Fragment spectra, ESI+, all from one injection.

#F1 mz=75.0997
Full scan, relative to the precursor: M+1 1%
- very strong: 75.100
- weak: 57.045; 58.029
Tentative composition C4H12N+. What was isolated is the M+1 isotope of that ion. Retention time: 5.6 min.

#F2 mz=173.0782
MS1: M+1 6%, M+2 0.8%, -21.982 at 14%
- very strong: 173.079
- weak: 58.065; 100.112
Tentative composition C6H14NaO4+. This ion alone may not settle the call. Retention time: 5.7 min.

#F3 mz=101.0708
- very strong: 59.061 [C2H7N2+]
- strong: 57.070
- medium: 55.055; 60.045 [C2H6NO+]; 101.071 [C4H9N2O+ (precursor)]
- weak: 56.050
Likely formula C4H8N2O ([M+H]+, ion C4H9N2O+). Confidence 0.80. The spectrum may be mixed. Retention time: 5.7 min.

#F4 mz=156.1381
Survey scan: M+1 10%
- very strong: 58.065 [C3H8N+]
- strong: 156.138 [C9H18NO+ (precursor)]
- medium: 83.049 [C5H7O+]
Likely Triacetonamine, CC1(C)CC(=O)CC(C)(C)N1 (C9H17NO, [M+H]+). Class: Piperidines. Confidence 0.86. Retention time: 5.7 min.
Possible structures for C9H17NO [M+H]+ (probability): Triacetonamine, CC1(C)CC(=O)CC(C)(C)N1 0.86; not listed 0.14

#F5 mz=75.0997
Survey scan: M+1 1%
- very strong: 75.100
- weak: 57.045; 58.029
Tentative composition C4H12N+. What was isolated is the M+1 isotope of that ion. Retention time: 5.7 min.

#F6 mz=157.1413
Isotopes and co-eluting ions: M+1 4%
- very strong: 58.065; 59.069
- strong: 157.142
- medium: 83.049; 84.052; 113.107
Likely Triacetonamine, CC1(C)CC(=O)CC(C)(C)N1 (C9H17NO, [M+H]+). What was isolated is the M+1 isotope of that ion. Confidence 0.80. Retention time: 5.8 min.

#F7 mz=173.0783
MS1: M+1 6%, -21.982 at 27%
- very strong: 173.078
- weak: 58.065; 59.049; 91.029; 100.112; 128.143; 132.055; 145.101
Tentative composition C6H14NaO4+. This ion alone may not settle the call. Retention time: 5.8 min.

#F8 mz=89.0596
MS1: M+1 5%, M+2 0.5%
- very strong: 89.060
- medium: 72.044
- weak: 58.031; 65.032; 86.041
Tentative composition C4H9O2+. Retention time: 5.8 min.

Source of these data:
Sample origin: Mus musculus
Mass spectrometer: Thermo Exactive Plus Orbitrap
Sample metadata: material: bone marrow-derived macrophages; genotype: wild type; time: 9 h; treatment: medium control (no LPS, complete medium); method: HILIC, positive mode; chromatography: HILIC; XBridge BEH Amide (150 x 2.1mm, 2.5um)
Data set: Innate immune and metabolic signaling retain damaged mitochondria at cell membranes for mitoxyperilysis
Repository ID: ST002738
